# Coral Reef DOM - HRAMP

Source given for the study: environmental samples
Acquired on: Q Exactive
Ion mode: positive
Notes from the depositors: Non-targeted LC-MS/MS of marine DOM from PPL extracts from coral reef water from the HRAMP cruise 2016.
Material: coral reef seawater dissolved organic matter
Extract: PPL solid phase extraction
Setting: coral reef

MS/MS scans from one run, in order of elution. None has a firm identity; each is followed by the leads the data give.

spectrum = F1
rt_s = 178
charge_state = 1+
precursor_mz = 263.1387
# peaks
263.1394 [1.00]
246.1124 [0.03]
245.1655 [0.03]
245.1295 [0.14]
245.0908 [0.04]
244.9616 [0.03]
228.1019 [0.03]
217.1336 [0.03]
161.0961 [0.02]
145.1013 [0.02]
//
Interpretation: Low-mass fragments fit 145.1013 C11H13+.

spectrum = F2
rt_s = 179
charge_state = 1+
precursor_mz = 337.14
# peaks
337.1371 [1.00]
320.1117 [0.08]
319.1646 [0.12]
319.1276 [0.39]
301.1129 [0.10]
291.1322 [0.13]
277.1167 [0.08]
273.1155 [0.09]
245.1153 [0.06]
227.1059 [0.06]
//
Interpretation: Not annotated.

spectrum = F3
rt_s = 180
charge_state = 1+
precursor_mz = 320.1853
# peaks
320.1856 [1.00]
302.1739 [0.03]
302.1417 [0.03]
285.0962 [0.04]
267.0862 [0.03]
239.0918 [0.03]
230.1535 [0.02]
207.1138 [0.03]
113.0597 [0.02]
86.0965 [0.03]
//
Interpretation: Low-mass fragments fit 113.0597 C6H9O2+, 86.0965 C5H12N+.

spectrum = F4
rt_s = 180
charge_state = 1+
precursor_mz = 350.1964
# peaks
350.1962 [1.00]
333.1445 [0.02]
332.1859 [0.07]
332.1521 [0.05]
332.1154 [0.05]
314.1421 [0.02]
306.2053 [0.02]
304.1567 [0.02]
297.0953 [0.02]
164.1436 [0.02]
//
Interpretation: Reads as metal adduct ion. (p = 0.60)

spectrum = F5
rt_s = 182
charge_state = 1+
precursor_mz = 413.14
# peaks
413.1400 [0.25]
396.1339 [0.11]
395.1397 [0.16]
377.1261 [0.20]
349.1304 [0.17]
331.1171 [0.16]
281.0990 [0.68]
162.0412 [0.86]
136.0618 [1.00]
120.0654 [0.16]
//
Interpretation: Low-mass fragments fit 162.0412 C6H4N5O+, 136.0618 C5H6N5+, 120.0654 C4H10NO3+. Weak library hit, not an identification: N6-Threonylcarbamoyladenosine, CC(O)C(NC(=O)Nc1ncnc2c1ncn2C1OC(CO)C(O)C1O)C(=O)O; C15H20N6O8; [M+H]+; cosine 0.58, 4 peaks.

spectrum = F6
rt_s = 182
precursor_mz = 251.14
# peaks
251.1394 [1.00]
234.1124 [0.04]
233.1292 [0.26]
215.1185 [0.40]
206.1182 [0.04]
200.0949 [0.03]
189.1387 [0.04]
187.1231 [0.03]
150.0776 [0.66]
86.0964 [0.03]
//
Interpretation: Unknown.

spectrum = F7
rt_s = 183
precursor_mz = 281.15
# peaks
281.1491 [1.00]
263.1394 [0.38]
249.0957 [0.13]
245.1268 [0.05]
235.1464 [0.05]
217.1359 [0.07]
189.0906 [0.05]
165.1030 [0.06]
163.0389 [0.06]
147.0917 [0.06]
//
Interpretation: Low-mass fragments fit 147.0917 C9H11N2+.

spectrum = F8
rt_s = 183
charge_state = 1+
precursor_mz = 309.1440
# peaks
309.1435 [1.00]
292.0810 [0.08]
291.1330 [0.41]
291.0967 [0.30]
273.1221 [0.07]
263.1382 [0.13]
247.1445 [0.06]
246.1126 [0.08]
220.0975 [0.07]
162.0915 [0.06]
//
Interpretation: Unassigned.

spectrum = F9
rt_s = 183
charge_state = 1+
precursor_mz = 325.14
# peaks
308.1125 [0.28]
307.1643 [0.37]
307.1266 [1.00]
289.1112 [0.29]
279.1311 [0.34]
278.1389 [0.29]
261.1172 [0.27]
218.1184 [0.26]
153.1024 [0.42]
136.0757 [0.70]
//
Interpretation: Low-mass fragments fit 153.1024 C8H13N2O+, 136.0757 C8H10NO+.

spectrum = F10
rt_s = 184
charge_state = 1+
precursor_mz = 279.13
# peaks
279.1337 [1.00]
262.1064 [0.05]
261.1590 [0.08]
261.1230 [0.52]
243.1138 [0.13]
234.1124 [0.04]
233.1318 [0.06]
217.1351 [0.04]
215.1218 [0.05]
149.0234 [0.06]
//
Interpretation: Unassigned.

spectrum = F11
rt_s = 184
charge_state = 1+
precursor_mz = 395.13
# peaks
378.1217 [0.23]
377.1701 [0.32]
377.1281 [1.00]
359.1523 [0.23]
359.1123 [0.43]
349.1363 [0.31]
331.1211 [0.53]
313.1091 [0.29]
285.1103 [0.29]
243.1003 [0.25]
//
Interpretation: No annotation.

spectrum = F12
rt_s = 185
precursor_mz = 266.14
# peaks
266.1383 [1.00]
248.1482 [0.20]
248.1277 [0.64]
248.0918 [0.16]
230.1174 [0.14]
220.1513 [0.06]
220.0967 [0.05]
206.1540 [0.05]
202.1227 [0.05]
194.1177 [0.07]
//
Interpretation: Likely calcium adduct ion: CaC11H25NO2Na+. (p = 0.53)

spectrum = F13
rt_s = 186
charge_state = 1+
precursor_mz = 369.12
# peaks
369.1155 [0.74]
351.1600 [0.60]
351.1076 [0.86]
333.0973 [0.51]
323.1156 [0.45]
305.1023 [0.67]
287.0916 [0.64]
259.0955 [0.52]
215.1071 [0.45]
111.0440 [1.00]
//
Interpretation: Low-mass fragments fit 111.0440 C6H7O2+.

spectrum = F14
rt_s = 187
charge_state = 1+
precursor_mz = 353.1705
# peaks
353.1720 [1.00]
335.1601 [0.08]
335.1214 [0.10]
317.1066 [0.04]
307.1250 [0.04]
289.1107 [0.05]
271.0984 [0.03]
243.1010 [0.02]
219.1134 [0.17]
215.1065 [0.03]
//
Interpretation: No annotation.

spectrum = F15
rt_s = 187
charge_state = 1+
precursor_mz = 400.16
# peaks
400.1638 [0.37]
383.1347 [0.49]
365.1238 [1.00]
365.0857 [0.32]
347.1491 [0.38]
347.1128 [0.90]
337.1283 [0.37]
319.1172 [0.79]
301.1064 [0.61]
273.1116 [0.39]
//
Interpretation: Unassigned.

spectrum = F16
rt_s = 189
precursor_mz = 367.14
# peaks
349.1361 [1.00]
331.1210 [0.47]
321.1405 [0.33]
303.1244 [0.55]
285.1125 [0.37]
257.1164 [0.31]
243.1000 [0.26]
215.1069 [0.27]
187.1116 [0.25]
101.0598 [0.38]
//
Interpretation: Low-mass fragments fit 101.0598 C5H9O2+.

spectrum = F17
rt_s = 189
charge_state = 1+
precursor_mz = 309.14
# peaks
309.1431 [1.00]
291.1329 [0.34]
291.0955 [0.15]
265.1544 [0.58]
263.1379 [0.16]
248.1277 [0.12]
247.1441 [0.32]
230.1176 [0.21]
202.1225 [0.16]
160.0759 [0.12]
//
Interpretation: Likely calcium adduct ion: CaC10H27N3O3S+. (p = 0.53)

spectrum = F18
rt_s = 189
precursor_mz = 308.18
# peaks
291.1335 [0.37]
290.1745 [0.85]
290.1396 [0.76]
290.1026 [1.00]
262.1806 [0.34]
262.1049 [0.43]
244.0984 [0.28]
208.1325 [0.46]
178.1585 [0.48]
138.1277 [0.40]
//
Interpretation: Low-mass fragments fit 138.1277 C9H16N+.

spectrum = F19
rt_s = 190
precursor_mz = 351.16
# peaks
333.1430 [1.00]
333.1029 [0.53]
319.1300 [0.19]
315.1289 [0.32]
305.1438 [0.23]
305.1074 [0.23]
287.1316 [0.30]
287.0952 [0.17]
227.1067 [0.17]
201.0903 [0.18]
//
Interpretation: Not annotated.

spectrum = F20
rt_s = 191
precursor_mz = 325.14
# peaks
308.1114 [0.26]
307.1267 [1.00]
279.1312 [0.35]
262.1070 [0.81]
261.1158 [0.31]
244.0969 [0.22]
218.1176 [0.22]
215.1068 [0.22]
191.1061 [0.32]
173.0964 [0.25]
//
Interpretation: Not annotated.

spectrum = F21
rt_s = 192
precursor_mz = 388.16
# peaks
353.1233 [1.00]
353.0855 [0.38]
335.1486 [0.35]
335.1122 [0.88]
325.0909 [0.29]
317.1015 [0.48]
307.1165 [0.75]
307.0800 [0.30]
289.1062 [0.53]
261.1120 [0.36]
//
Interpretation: No annotation.

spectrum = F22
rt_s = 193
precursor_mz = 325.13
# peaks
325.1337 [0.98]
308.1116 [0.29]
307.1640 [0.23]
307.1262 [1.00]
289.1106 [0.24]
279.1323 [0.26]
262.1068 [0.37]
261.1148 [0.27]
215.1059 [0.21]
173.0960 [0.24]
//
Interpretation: No confident match or formula.

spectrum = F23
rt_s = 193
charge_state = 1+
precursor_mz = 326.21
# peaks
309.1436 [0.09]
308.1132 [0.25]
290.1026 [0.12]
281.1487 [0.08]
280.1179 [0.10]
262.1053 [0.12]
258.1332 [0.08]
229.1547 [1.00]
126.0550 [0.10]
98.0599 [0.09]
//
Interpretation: Low-mass fragments fit 126.0550 C6H8NO2+, 98.0599 C5H8NO+.

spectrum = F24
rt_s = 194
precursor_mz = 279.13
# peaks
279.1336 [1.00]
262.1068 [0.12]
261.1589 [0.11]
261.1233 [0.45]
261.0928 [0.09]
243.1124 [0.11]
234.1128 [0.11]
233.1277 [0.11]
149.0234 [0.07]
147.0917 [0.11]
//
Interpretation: Not annotated.

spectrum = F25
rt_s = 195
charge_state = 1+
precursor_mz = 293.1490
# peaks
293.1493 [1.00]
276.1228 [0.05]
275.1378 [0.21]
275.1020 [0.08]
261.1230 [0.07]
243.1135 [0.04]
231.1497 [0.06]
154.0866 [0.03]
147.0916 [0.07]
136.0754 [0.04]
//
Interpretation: Low-mass fragments fit 154.0866 C8H12NO2+, 147.0916 C9H11N2+, 136.0754 C8H10NO+.

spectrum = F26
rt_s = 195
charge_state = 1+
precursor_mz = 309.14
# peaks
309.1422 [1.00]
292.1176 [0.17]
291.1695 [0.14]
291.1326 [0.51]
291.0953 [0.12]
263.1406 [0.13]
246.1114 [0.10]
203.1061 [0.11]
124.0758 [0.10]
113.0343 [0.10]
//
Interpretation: Likely calcium adduct ion: CaC10H27N3O3S+. (p = 0.53)

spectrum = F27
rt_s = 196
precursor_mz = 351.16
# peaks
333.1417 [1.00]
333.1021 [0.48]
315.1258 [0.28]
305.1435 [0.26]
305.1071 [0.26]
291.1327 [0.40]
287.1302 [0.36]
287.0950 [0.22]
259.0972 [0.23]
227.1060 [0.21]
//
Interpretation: Unknown.

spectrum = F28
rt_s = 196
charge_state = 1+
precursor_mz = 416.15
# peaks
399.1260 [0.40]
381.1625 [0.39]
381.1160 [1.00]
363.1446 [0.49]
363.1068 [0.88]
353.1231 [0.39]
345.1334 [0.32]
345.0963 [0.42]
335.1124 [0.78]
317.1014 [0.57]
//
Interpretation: Unassigned.

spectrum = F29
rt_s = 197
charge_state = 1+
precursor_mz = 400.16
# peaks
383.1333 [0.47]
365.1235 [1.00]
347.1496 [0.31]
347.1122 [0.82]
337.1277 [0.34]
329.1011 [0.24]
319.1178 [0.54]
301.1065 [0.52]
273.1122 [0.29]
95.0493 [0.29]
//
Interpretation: Low-mass fragments fit 95.0493 C6H7O+.

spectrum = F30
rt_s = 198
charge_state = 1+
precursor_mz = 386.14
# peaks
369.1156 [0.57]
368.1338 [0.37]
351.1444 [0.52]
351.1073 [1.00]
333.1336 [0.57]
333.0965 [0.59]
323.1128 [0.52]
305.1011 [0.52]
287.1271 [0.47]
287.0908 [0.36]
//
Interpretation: Unassigned.
